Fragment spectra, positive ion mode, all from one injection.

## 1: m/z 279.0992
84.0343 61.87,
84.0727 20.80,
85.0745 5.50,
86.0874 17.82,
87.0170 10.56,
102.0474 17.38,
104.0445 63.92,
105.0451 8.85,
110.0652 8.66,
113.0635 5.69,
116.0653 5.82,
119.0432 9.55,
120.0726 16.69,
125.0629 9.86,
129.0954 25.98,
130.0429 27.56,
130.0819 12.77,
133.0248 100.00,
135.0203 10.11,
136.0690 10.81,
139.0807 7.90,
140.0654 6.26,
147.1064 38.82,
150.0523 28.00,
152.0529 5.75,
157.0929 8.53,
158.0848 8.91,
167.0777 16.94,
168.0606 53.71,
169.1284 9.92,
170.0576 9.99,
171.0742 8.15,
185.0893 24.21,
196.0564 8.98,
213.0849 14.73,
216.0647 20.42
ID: Tentative composition C10H19N2O5S+. A better scan would help confirm this. RT = 1.3 min

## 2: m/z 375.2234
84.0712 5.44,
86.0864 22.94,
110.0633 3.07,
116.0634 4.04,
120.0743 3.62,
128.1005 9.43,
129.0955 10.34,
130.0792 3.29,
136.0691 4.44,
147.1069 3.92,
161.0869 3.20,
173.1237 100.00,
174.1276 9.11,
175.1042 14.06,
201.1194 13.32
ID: Composition C16H31N4O6+; not identified further. A better scan would help confirm this. RT = 3.3 min

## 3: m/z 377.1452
84.0712 4.06,
86.0869 8.12,
110.0629 4.66,
120.0736 11.60,
129.0951 6.57,
136.0696 4.46,
172.0819 17.82,
198.0615 5.77,
200.0773 5.98,
216.0738 8.39,
243.0855 100.00 "C11H15O6+",
244.0874 13.00,
359.1349 4.21 "C17H19N4O5+",
377.1454 26.22 "C17H21N4O6+ (precursor)"
ID: Likely Riboflavin, Cc1cc2nc3c(=O)[nH]c(=O)nc-3n(CC(O)C(O)C(O)CO)c2cc1C (C17H20N4O6, [M+H]+). Likely class: Pteridines and derivatives. A better scan would help confirm this. RT = 3.8 min.
Structure candidates for C17H20N4O6 [M+H]+, most likely first: 0.80 Riboflavin, Cc1cc2nc3c(=O)[nH]c(=O)nc-3n(CC(O)C(O)C(O)CO)c2cc1C | 0.20 not listed

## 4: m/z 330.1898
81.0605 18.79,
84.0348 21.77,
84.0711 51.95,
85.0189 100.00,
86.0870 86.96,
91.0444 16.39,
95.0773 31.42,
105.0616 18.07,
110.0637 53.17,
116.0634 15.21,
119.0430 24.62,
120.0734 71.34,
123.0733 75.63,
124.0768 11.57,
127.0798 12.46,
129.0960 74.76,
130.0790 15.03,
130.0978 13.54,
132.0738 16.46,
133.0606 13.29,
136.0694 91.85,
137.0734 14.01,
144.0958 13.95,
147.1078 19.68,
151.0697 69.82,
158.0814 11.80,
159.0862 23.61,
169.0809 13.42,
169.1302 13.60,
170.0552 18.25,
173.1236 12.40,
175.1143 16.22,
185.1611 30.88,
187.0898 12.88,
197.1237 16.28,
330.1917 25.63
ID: Tentative composition C16H28NO6+. A better scan would help confirm this. Some main peaks are unassigned, so the spectrum may be mixed. RT = 3.7 min

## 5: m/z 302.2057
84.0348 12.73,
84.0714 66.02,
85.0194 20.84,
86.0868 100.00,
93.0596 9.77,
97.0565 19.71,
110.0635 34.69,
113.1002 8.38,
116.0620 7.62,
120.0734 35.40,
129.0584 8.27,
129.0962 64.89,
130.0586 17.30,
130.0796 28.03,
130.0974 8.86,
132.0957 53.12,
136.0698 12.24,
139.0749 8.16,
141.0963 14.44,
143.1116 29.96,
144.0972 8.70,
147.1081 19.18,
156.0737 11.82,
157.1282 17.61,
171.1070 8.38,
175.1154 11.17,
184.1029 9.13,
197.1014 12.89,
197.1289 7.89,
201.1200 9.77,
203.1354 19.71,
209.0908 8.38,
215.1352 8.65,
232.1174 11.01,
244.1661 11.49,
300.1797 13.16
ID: Tentative composition C14H28N3O4+. A better scan would help confirm this. Some main peaks are unassigned, so the spectrum may be mixed. RT = 3.6 min

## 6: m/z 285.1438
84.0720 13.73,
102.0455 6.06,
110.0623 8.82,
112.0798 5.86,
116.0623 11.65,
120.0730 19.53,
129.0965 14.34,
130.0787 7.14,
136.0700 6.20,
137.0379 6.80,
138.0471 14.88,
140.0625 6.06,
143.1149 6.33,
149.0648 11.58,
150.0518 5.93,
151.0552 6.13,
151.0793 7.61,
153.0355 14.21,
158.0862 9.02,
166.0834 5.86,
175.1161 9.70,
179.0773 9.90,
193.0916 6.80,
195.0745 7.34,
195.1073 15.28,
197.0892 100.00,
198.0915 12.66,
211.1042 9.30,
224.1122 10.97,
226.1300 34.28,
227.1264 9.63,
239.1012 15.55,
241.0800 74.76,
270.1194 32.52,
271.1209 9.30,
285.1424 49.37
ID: Composition C13H21N2O5+; not identified further. A better scan would help confirm this. RT = 1.5 min

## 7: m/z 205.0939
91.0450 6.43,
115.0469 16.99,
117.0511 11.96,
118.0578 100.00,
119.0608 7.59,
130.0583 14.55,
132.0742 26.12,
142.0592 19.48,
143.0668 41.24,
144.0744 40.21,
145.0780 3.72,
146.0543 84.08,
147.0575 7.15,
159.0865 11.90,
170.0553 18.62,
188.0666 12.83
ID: Losses from the precursor: NH3 to 188.0666. RT = 2.7 min

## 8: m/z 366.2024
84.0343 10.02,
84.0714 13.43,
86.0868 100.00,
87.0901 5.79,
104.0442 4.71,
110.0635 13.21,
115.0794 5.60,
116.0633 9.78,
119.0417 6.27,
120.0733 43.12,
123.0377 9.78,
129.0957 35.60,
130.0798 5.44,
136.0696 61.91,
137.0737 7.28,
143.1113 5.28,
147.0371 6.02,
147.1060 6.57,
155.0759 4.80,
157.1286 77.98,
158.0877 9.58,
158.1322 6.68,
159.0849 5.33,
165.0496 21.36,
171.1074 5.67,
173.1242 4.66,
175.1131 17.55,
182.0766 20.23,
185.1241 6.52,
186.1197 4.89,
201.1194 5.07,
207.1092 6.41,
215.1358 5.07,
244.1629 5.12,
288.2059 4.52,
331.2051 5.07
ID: Composition C18H28N3O5+; not identified further. A better scan would help confirm this. Some main peaks are unassigned, so the spectrum may be mixed. RT = 3.6 min

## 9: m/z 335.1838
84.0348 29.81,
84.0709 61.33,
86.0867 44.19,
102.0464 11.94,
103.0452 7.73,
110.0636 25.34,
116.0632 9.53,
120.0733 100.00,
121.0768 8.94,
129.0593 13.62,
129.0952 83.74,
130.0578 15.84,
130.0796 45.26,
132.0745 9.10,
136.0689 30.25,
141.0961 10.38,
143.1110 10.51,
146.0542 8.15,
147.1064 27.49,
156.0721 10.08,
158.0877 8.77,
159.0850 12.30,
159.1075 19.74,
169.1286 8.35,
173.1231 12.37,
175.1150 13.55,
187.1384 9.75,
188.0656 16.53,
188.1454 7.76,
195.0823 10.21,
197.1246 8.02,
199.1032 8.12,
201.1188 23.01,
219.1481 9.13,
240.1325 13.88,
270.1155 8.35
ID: Not annotated. RT = 3.4 min

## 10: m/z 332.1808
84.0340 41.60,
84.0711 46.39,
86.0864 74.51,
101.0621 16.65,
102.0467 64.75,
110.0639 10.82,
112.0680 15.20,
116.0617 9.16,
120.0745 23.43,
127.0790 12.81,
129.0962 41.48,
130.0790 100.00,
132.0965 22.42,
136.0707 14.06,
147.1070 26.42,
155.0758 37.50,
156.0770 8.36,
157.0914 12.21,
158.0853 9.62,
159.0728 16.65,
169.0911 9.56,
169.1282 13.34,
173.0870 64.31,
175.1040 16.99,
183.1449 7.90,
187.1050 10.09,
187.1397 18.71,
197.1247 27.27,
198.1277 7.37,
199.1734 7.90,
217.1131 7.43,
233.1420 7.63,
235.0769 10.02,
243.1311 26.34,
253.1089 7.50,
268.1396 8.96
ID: Tentative composition C14H26N3O6+. A better scan would help confirm this. Some main peaks are unassigned, so the spectrum may be mixed. RT = 3.1 min

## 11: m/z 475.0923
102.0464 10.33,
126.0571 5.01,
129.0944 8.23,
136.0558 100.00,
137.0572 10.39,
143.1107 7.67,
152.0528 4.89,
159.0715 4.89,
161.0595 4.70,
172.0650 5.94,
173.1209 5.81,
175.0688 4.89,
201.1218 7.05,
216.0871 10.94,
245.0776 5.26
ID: Tentative formulas, best first: C23H18F3N2O4S+, score 0.46. RT = 2.2 min

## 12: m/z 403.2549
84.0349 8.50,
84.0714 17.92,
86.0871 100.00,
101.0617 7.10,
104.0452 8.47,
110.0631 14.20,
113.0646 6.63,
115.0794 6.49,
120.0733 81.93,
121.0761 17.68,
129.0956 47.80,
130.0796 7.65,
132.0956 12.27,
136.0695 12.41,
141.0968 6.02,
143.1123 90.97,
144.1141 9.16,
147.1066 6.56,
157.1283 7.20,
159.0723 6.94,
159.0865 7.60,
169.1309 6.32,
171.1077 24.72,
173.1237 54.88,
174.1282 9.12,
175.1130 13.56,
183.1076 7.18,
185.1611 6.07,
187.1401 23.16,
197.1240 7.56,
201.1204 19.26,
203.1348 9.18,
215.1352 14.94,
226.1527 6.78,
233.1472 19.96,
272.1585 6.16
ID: Tentative composition C18H35N4O6+. A better scan would help confirm this. Some main peaks are unassigned, so the spectrum may be mixed. RT = 3.7 min

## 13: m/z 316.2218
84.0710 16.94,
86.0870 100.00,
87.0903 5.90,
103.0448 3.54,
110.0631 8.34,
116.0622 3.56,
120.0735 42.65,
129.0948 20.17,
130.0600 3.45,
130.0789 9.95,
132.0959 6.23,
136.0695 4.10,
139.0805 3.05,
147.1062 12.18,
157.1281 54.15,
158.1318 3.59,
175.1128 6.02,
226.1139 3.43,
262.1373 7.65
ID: Tentative composition C15H30N3O4+. A better scan would help confirm this. Some main peaks are unassigned, so the spectrum may be mixed. RT = 3.9 min

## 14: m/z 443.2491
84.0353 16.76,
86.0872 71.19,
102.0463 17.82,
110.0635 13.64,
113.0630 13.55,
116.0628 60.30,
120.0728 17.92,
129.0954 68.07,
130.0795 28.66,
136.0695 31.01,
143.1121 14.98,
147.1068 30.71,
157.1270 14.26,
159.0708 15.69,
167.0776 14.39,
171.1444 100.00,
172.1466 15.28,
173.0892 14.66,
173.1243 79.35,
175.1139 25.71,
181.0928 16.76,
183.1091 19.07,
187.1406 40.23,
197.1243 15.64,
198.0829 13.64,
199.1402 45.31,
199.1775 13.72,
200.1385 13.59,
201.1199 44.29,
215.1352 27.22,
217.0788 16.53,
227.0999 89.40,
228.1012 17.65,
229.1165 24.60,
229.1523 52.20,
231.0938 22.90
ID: Tentative composition C20H35N4O7+. A better scan would help confirm this. Some main peaks are unassigned, so the spectrum may be mixed. RT = 3.3 min

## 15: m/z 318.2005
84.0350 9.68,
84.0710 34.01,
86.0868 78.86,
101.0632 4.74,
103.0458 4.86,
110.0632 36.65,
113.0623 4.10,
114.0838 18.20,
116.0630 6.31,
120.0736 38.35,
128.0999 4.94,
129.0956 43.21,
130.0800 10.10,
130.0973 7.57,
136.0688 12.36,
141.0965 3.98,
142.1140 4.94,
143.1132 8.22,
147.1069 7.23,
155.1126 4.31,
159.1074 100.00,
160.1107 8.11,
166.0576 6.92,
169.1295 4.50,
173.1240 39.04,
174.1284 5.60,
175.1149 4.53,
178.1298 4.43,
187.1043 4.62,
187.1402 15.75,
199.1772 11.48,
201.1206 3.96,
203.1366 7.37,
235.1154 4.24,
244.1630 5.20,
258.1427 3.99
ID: Tentative composition C14H28N3O5+. A better scan would help confirm this. Some main peaks are unassigned, so the spectrum may be mixed. RT = 3.5 min

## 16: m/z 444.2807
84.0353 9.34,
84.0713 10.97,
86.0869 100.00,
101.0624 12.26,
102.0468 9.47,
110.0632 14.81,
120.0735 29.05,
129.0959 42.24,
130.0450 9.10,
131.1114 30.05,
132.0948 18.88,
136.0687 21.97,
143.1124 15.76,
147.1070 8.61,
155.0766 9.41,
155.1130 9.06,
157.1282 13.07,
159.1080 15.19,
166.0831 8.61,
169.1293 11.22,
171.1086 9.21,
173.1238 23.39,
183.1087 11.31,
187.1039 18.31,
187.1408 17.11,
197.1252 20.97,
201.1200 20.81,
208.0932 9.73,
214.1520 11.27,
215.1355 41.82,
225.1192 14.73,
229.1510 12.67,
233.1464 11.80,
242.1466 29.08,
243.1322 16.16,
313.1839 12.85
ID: Tentative composition C20H38N5O6+. A better scan would help confirm this. Some main peaks are unassigned, so the spectrum may be mixed. RT = 3.7 min

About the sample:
Species: Kyphosus hawaiiensis
MS platform: maXis
Preparation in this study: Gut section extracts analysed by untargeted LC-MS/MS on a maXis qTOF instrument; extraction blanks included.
Material: gut (foregut or midgut)
Treatment: wild diet
Setting: wild-caught
Dataset: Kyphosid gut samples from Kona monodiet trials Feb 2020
